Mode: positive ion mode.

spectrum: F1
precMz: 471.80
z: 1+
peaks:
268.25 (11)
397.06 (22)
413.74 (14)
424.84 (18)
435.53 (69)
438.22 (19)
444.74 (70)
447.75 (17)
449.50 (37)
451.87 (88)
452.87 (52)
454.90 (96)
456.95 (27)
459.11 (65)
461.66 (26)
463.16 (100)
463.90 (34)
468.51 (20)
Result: Reads as inorganic or metal-containing ion. Observed at 6372 s. CE 35.

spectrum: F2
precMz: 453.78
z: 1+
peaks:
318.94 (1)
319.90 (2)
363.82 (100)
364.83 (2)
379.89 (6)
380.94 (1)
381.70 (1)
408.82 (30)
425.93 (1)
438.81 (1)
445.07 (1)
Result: Reads as inorganic or metal-containing ion. A better scan would help confirm this. Observed at 6374 s. CE 35.

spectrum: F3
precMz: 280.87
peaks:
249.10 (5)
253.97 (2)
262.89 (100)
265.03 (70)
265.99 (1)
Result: Reads as inorganic or metal-containing ion. A better scan would help confirm this. Observed at 6374 s. CE 35.

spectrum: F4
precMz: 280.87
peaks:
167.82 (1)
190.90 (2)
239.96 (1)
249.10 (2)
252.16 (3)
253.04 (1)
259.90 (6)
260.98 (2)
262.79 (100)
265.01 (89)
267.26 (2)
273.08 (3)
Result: Reads as inorganic or metal-containing ion. A better scan would help confirm this. Observed at 6377 s. CE 35.

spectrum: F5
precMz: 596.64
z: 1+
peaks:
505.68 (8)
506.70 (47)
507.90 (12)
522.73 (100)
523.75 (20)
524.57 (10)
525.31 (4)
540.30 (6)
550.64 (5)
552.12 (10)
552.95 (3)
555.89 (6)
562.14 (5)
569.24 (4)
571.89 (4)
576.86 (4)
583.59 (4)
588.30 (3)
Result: Reads as inorganic or metal-containing ion. Observed at 6378 s. CE 35.

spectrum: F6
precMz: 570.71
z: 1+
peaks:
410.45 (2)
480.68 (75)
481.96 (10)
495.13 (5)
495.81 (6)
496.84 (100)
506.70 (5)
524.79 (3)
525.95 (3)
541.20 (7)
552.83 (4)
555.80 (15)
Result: Reads as inorganic or metal-containing ion. Observed at 6380 s. CE 35.

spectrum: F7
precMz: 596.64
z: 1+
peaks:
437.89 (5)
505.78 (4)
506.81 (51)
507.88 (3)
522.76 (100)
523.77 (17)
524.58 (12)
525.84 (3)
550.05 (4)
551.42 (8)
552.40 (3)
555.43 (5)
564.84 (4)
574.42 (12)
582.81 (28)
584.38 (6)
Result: Reads as inorganic or metal-containing ion. Observed at 6380 s. CE 35.

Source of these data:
Listed for the study as a whole: food metagenome, blank sample
Instrument: LTQ-FT (Thermo Fisher Scientific)
Sample: organism: food metagenome; food: Tofu
Project: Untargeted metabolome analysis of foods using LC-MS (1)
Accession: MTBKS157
